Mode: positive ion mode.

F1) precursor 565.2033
117.0699, 1000 "C9H9+";
105.0336, 427 "C7H5O+";
167.0703, 294 "C9H11O3+";
107.0492, 241 "C7H7O+";
85.0285, 155 "C4H5O2+";
267.0852, 145 "C13H15O6+";
118.0732, 124;
71.0495, 118 "C4H7O+";
137.0597, 117 "C8H9O2+";
323.0909, 116 "C19H15O5+"
ID: Best ion formula, uncertain: C31H33O10+. This scan alone may not settle the call. It comes off at 3.5 min.

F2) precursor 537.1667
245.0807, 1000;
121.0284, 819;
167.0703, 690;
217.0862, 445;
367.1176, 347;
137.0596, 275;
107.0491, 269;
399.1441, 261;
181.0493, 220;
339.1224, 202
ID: No confident formula. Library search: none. It comes off at 3.5 min.

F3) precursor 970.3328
107.0492, 1000 "C7H7O+";
105.0336, 703 "C7H5O+";
213.0910, 469 "C14H13O2+";
267.0854, 297 "C13H15O6+";
167.0704, 157 "C9H11O3+";
137.0598, 134 "C8H9O2+";
297.1116, 99 "C18H17O4+";
181.0494, 94 "C9H9O4+";
191.0705, 92 "C11H11O3+";
127.0390, 72 "C6H7O3+"
ID: C47H56NO21+; most likely C47H52O21 as [M+NH4]+. No structure assigned. It comes off at 3.7 min.

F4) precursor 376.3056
95.0855, 1000 "C7H11+";
357.2034, 776;
107.0855, 677 "C8H11+";
93.0700, 674 "C7H9+";
67.0546, 646 "C5H7+";
81.0701, 645 "C6H9+";
109.1012, 585 "C8H13+";
137.0597, 574 "C8H9O2+";
123.0804, 555 "C8H11O+";
105.0697, 485 "C8H9+"
ID: Best ion formula, uncertain: C20H42NO5+. This scan alone may not settle the call. It comes off at 3.8 min.

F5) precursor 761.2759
167.0702, 1000 "C9H11O3+";
191.0702, 773 "C11H11O3+";
137.0597, 644 "C8H9O2+";
355.1171, 630 "C20H19O6+";
181.0494, 508 "C9H9O4+";
323.0912, 469 "C19H15O5+";
151.0390, 436 "C8H7O3+";
153.0546, 374 "C8H9O3+";
133.0284, 342 "C8H5O2+";
565.2053, 257 "C31H33O10+ (C10H12O4 lost)"
ID: C41H45O14+; most likely C41H44O14 as [M+H]+. No structure assigned. It comes off at 3.7 min.

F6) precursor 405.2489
125.0960, 1000 "C8H13O+";
189.1120, 818 "C9H17O4+";
97.1012, 741 "C7H13+";
387.2378, 618 "C20H35O7+ (H2O lost)";
227.1277, 379 "C12H19O4+ (C8H18O4 lost)";
217.1435, 315 "C11H21O4+ (C9H16O4 lost)";
173.1173, 309 "C9H17O3+";
245.1381, 303 "C12H21O5+ (C8H16O3 lost)";
277.2156, 299 "C18H29O2+ (C2H8O6 lost)";
83.0856, 281 "C6H11+"
ID: Best ion formula, uncertain: C20H37O8+. It comes off at 3.8 min.

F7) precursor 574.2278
105.0335, 1000 "C7H5O+";
267.0861, 352 "C13H15O6+";
107.0492, 313 "C7H7O+";
127.0390, 91 "C6H7O3+";
492.4050, 88;
137.0597, 80 "C8H9O2+";
249.0752, 72 "C13H13O5+";
106.0369, 68;
268.0891, 47;
231.0653, 46 "C13H11O4+"
ID: C29H36NO11+; most likely C29H32O11 as [M+NH4]+. No structure assigned. It comes off at 3.6 min.

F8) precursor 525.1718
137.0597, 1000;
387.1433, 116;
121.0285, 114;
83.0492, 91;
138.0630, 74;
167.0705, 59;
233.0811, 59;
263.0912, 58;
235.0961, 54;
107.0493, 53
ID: Tentative formulas, best first: C28H29O10+ (score 0.15, explains 95%). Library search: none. It comes off at 3.5 min.

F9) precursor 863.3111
205.0472, 1000 "C9H10NaO4+";
175.0366, 433 "C8H8NaO3+";
107.0492, 102 "C7H7O+";
213.0909, 93 "C14H13O2+";
206.0508, 73;
137.0595, 65 "C8H9O2+";
453.1529, 58;
167.0708, 39;
439.1349, 38;
863.3038, 38 "C43H52NaO17+ (precursor)"
ID: Best ion formula, uncertain: C43H52NaO17+. It comes off at 3.5 min.
Structure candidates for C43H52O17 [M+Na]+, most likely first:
COc1cc(C(O)C(CO)Oc2c(OC)cc(C(O)C(CO)Oc3c(OC)cc(C4OCC5C(c6cc(OC)c(O)c(OC)c6)OCC45)cc3OC)cc2OC)ccc1O, p=30%
5'-Methoxyhedyotisol A, COc1cc(C(O)C(CO)Oc2c(OC)cc(C3OCC4C(c5cc(OC)c(OC(CO)C(O)c6cc(OC)c(O)c(OC)c6)c(OC)c5)OCC34)cc2OC)ccc1O, p=23%
COc1ccc(C(O)C(CO)Oc2c(OC)cc(C3OCC4C(c5cc(OC)c(OC(CO)C(O)c6cc(OC)c(O)c(OC)c6)c(OC)c5)OCC34)cc2OC)cc1O, p=4%
not listed, p=43%

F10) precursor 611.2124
153.0546, 1000 "C8H9O3+";
323.0910, 791 "C19H15O5+";
355.1176, 662 "C20H19O6+";
181.0495, 519 "C9H9O4+";
324.0949, 182;
295.0955, 167 "C18H15O4+";
111.0440, 155 "C6H7O2+";
356.1212, 152;
208.0726, 151 "C11H12O4+•";
121.0284, 146 "C7H5O2+"
ID: C32H35O12+; most likely C32H34O12 as [M+H]+. No structure assigned. It comes off at 3.6 min.
Structure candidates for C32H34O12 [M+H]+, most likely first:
COc1cc(C(=O)C(CO)Oc2c(OC)cc(C3Oc4c(OC)cc(C=CC=O)cc4C3CO)cc2OC)cc(OC)c1O (in silico), p=12%
not listed, p=88%

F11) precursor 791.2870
181.0495, 1000 "C9H9O4+";
167.0703, 914 "C9H11O3+";
191.0703, 883 "C11H11O3+";
151.0390, 447 "C8H7O3+";
137.0598, 304 "C8H9O2+";
173.0596, 212 "C11H9O2+";
207.0654, 198 "C11H11O4+";
131.0491, 160 "C9H7O+";
385.1292, 155 "C21H21O7+";
195.0652, 145 "C10H11O4+"
ID: Best ion formula, uncertain: C42H47O15+. It comes off at 3.8 min.

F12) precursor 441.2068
441.2068, 1000 "C20H34NaO9+ (precursor)";
197.0783, 143 "C8H14NaO4+";
211.0941, 129 "C9H16NaO4+";
267.1199, 117 "C12H20NaO5+ (C8H14O4 lost)";
253.1045, 71 "C11H18NaO5+ (C9H16O4 lost)";
125.0961, 48 "C8H13O+";
189.1122, 41 "C9H17O4+";
245.1379, 37 "C12H21O5+ (C8H13NaO4 lost)";
175.0966, 33 "C8H15O4+";
97.1011, 29 "C7H13+"
ID: Best ion formula, uncertain: C20H34NaO9+. It comes off at 3.7 min.

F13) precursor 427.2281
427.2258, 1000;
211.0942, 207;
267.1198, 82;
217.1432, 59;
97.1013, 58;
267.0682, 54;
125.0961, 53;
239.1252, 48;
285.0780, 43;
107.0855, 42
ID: Fragments with one fitting formula: 107.0855 C8H11+, 97.1013 C7H13+. No confident formula. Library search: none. It comes off at 3.8 min.

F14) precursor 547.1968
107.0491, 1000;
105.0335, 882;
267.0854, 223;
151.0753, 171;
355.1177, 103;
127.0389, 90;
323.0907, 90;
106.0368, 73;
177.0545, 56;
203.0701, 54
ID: Tentative formulas, best first: C31H31O9+ (score 0.20, explains 96%). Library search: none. It comes off at 3.5 min.

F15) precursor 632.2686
191.0701, 1000 "C11H11O3+";
181.0495, 547 "C9H9O4+";
167.0702, 365 "C9H11O3+";
209.0807, 309 "C11H13O4+";
263.0912, 180 "C14H15O5+";
137.0596, 140 "C8H9O2+";
149.0596, 124 "C9H9O2+";
151.0389, 122 "C8H7O3+";
181.0854, 119 "C10H13O3+";
131.0490, 118 "C9H7O+"
ID: [M+NH4]+ of C32H38O12; a weak lead is buddlenol C, COc1cc(C(O)C(CO)Oc2c(OC)cc(C3OCC4C(c5cc(OC)c(O)c(OC)c5)OCC34)cc2OC)ccc1O or something close to it. Class: Furanoid lignans. It comes off at 3.4 min.

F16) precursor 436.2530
245.1382, 1000 "C12H21O5+ (C8H17NO4 lost)";
231.1227, 943 "C11H19O5+";
227.1278, 853 "C12H19O4+";
213.1121, 737 "C11H17O4+";
189.1120, 568 "C9H17O4+";
401.2166, 559 "C20H33O8+ (H2O + NH3 lost)";
125.0961, 523 "C8H13O+";
175.0965, 491 "C8H15O4+";
83.0857, 436 "C6H11+";
97.1012, 286 "C7H13+"
ID: Best ion formula, uncertain: C20H38NO9+. It comes off at 3.7 min.

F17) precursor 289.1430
161.0597, 1000 "C10H9O2+ (C7H12O2 lost)";
289.1431, 310 "C17H21O4+ (precursor)";
173.0596, 138 "C11H9O2+ (C6H12O2 lost)";
187.0752, 116 "C12H11O2+ (C5H10O2 lost)";
243.1378, 114 "C16H19O2+ (CH2O2 lost)";
162.0630, 113;
147.0803, 27;
244.1411, 22;
121.0283, 21
ID: [M+H]+ of C17H20O4; best candidate, uncertain: CC1(C(=O)O)CCCC2(C)c3ccc(O)cc3C(=O)CC12. Class: Prenol lipids. It comes off at 3.7 min.
Structure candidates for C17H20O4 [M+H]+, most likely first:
CC1(C(=O)O)CCCC2(C)c3ccc(O)cc3C(=O)CC12, p=66%
CC1(C(=O)O)CCCC2(C)c3cc(O)ccc3C(=O)CC12 (in silico), p=3%
not listed, p=31%

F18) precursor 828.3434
167.0703, 1000 "C9H11O3+";
181.0495, 514 "C9H9O4+";
565.2068, 470 "C31H33O10+";
417.1539, 398 "C22H25O8+";
191.0702, 391 "C11H11O3+";
137.0597, 247 "C8H9O2+";
416.1463, 237;
173.0597, 209 "C11H9O2+";
566.2105, 173;
205.0859, 154 "C12H13O3+"
ID: [M+NH4]+ of C42H50O16; a weak lead is COc1cc(C(O)C(CO)Oc2c(OC)cc(C3OCC4C(c5cc(OC)c(OC(CO)C(O)c6ccc(O)c(OC)c6)c(OC)c5)OCC34)cc2OC)ccc1O or something close to it. It comes off at 3.6 min.
Structure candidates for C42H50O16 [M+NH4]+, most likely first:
COc1cc(C(O)C(CO)Oc2ccc(C(O)C(CO)Oc3c(OC)cc(C4OCC5C(c6cc(OC)c(O)c(OC)c6)OCC45)cc3OC)cc2OC)ccc1O, p=20%
COc1cc(C(O)C(CO)Oc2c(OC)cc(C3OCC4C(c5cc(OC)c(OC(CO)C(O)c6ccc(O)c(OC)c6)c(OC)c5)OCC34)cc2OC)ccc1O, p=7%
Phyllostadimer A, COc1cc(C(O)C2COC(c3cc(OC)c(O)c(OC)c3)C(C3COC(C(O)c4ccc(O)c(OC)c4)COC3c3cc(OC)c(O)c(OC)c3)CO2)ccc1O, p=3%
not listed, p=70%

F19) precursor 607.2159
607.2144, 1000 "C31H36NaO11+ (precursor)";
105.0335, 880 "C7H5O+";
107.0492, 736 "C7H7O+";
410.1330, 527 "C21H23NaO7+•";
351.2147, 354;
267.0861, 281 "C13H15O6+";
121.0284, 237 "C7H5O2+";
411.1364, 162;
167.0706, 142 "C9H11O3+";
137.0597, 139 "C8H9O2+"
ID: C31H36NaO11+; most likely C31H36O11 as [M+Na]+. No structure assigned. This scan alone may not settle the call. It comes off at 3.6 min.
Structure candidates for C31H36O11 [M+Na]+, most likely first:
buddlenol B, COc1cc(C(O)C(CO)Oc2c(OC)cc(C3Oc4c(OC)cc(C=CCO)cc4C3CO)cc2OC)ccc1O, p=18%
Hedyotol C, COc1cc(C(O)C(CO)Oc2c(OC)cc(C3OCC4C(c5ccc(O)c(OC)c5)OCC34)cc2OC)ccc1O, p=17%
not listed, p=65%

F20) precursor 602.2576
191.0701, 1000 "C11H11O3+";
151.0389, 661 "C8H7O3+";
137.0596, 392 "C8H9O2+";
387.1432, 177 "C21H23O7+";
181.0494, 162 "C9H9O4+";
131.0490, 160 "C9H7O+";
263.0912, 124 "C14H15O5+";
167.0702, 115 "C9H11O3+";
192.0735, 115;
163.0753, 105 "C10H11O2+"
ID: [M+NH4]+ of C31H36O11; a weak lead is COc1ccc(C2OCC3C(c4cc(OC)c(OC(CO)C(O)c5ccc(O)c(OC)c5)c(OC)c4)OCC23)cc1O or something close to it. It comes off at 3.5 min.

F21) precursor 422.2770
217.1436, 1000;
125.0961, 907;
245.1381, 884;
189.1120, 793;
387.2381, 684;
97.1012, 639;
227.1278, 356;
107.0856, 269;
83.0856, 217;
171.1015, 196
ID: Fragments with one fitting formula: 107.0856 C8H11+, 97.1012 C7H13+, 83.0856 C6H11+. No confident formula. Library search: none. It comes off at 3.8 min.

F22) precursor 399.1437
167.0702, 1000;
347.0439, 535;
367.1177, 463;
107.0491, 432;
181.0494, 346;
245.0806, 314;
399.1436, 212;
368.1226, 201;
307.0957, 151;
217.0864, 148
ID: Likely calcium adduct ion: CaC16H27N2O7+. It comes off at 3.5 min.

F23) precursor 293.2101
293.2103, 1000 "C18H29O3+ (precursor)";
275.2001, 997 "C18H27O2+ (H2O lost)";
93.0710, 492;
81.0711, 483;
105.0699, 395 "C8H9+ (C10H20O3 lost)";
107.0855, 390 "C8H11+ (C10H18O3 lost)";
119.0856, 355 "C9H11+ (C9H18O3 lost)";
133.1012, 351 "C10H13+ (C8H16O3 lost)";
95.0867, 349;
69.0712, 302
ID: C18H29O3+; most likely C18H28O3 as [M+H]+. No structure assigned. It comes off at 3.5 min.

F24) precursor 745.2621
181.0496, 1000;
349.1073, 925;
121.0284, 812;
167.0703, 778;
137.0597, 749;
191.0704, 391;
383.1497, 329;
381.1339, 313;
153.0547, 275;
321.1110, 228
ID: Tentative formulas, best first: C44H41O11+ (score 0.18, explains 96%). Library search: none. It comes off at 3.7 min.

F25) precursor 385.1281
153.0547, 1000 "C8H9O3+";
323.0912, 926 "C19H15O5+ (C2H6O2 lost)";
385.1265, 678 "C21H21O7+ (precursor)";
217.0861, 675 "C13H13O3+ (C8H8O4 lost)";
121.0284, 418 "C7H5O2+";
295.0956, 329 "C18H15O4+ (C3H6O3 lost)";
111.0441, 296 "C6H7O2+";
307.0960, 285 "C19H15O4+ (C2H6O3 lost)";
167.1066, 282 "C10H15O2+";
324.0955, 263
ID: Best ion formula, uncertain: C21H21O7+. It comes off at 3.6 min.

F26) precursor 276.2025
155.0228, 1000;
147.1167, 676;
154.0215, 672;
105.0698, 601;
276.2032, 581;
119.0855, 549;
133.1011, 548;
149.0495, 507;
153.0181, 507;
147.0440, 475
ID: No confident formula. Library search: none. It comes off at 3.5 min.

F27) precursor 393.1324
179.0339, 1000 "C9H7O4+";
299.0908, 957 "C17H15O5+ (C6H6O lost)";
287.0910, 737 "C16H15O5+ (C7H6O lost)";
197.0445, 632 "C9H9O5+ (C14H12O lost)";
167.0340, 380 "C8H7O4+";
347.0441, 331;
107.0492, 284 "C7H7O+";
300.0941, 192;
185.0444, 170 "C8H9O5+";
288.0944, 127
ID: [M+H]+ of C23H20O6; a weak lead is methylphelligrin A, COc1cc2c(c(O)c1Cc1ccccc1O)C(=O)CC(c1ccc(O)cc1)O2 or something close to it. It comes off at 3.5 min.
Structure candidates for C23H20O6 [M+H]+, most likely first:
COc1cc(O)c(Cc2ccccc2O)c(O)c1C(=O)C=Cc1ccc(O)cc1, p=17%
methylphelligrin A, COc1cc2c(c(O)c1Cc1ccccc1O)C(=O)CC(c1ccc(O)cc1)O2, p=14%
Methylphelligrin B, COc1cc(O)c2c(c1Cc1ccccc1O)OC(c1ccc(O)cc1)CC2=O, p=11%
COc1cc(O)c(Cc2ccccc2O)c2c1C(=O)CC(c1ccc(O)cc1)O2 (in silico), p=10%
not listed, p=48%

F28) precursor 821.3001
181.0495, 1000 "C9H9O4+";
167.0703, 714 "C9H11O3+";
191.0702, 588 "C11H11O3+";
137.0597, 414 "C8H9O2+";
237.0752, 196 "C12H13O5+";
173.0598, 193 "C11H9O2+";
207.0650, 181 "C11H11O4+";
355.1176, 175 "C20H19O6+";
385.1276, 165 "C21H21O7+";
209.0807, 161 "C11H13O4+"
ID: Best ion formula, uncertain: C43H49O16+. It comes off at 3.7 min.

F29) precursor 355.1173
323.0909, 1000 "C19H15O5+ (CH4O lost)";
295.0956, 407 "C18H15O4+ (C2H4O2 lost)";
355.1174, 387 "C20H19O6+ (precursor)";
121.0284, 344 "C7H5O2+";
245.0807, 321 "C14H13O4+ (C6H6O2 lost)";
324.0950, 279;
267.1010, 267 "C17H15O3+ (C3H4O3 lost)";
252.0778, 255 "C16H12O3+•";
55.0184, 191 "C3H3O+";
280.0723, 129 "C17H12O4+•"
ID: C20H19O6+; most likely C20H18O6 as [M+H]+. No structure assigned. It comes off at 3.5 min.
Structure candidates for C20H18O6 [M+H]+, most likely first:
COC1=C(c2ccc(O)cc2)C2(CO2)C(OC)(c2ccc(O)cc2)C1=O, p=8%
3-Hydroxyterphenyllin, COc1cc(-c2ccc(O)cc2)c(OC)c(O)c1-c1ccc(O)c(O)c1, p=3%
not listed, p=89%

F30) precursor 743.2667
153.0546, 1000 "C8H9O3+";
323.0908, 966 "C19H15O5+";
355.1175, 661 "C20H19O6+";
121.0283, 290 "C7H5O2+";
295.0956, 251 "C18H15O4+";
137.0595, 234 "C8H9O2+";
324.0949, 200;
111.0440, 193 "C6H7O2+";
245.0804, 183 "C14H13O4+";
327.1219, 163 "C19H19O5+"
ID: Best ion formula, uncertain: C41H43O13+. Another ion of the same compound would help confirm this. It comes off at 3.4 min.

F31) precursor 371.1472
137.0596, 1000 "C8H9O2+";
217.0860, 819 "C13H13O3+ (C8H10O3 lost)";
167.0702, 574 "C9H11O3+";
341.1017, 422 "C19H17O6+ (C2H6 lost)";
153.0909, 354 "C9H13O2+";
323.0908, 294 "C19H15O5+ (C2H8O lost)";
319.1897, 278;
189.0545, 257 "C11H9O3+ (C10H14O3 lost)";
353.1353, 247;
187.0753, 240 "C12H11O2+ (C9H12O4 lost)"
ID: Best ion formula, uncertain: C21H23O6+. It comes off at 3.4 min.

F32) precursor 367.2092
367.2092, 1000 "C20H31O6+ (precursor)";
269.1896, 116 "C19H25O+ (CH6O5 lost)";
287.2001, 97 "C19H27O2+ (CH4O4 lost)";
331.1899, 85 "C20H27O4+ (2 H2O lost)";
275.2001, 78 "C18H27O2+ (C2H4O4 lost)";
307.1508, 77;
285.1843, 76 "C19H25O2+ (CH6O4 lost)";
199.1481, 76 "C15H19+ (C5H12O6 lost)";
107.0856, 67 "C8H11+";
133.1010, 64 "C10H13+"
ID: Best ion formula, uncertain: C20H31O6+. It comes off at 3.8 min.

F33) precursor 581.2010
153.0546, 1000 "C8H9O3+";
323.0909, 911 "C19H15O5+";
355.1177, 765 "C20H19O6+";
151.0390, 495 "C8H7O3+";
324.0948, 193;
295.0956, 180 "C18H15O4+";
356.1211, 170;
245.0805, 167 "C14H13O4+";
121.0284, 150 "C7H5O2+";
111.0441, 149 "C6H7O2+"
ID: Best ion formula, uncertain: C31H33O11+. It comes off at 3.7 min.

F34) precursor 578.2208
105.0335, 1000 "C7H5O+";
107.0492, 754 "C7H7O+";
267.0859, 307 "C13H15O6+";
127.0390, 102 "C6H7O3+";
106.0368, 76;
167.0704, 72 "C9H11O3+";
249.0754, 55 "C13H13O5+";
108.0525, 54;
191.0701, 54 "C11H11O3+";
181.0494, 48 "C9H9O4+"
ID: Best ion formula, uncertain: C28H36NO12+. It comes off at 3.7 min.

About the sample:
Sample origin: Mus musculus
Instrument: Q Exactive
Preparation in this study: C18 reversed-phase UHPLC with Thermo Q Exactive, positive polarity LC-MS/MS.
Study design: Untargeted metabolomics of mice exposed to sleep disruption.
Treatment: sleep disruption (group not specified)
Method: C18 reversed-phase UHPLC, positive mode, Q Exactive
Strain: C57BL/6N
Data set: ONR MouseStudy
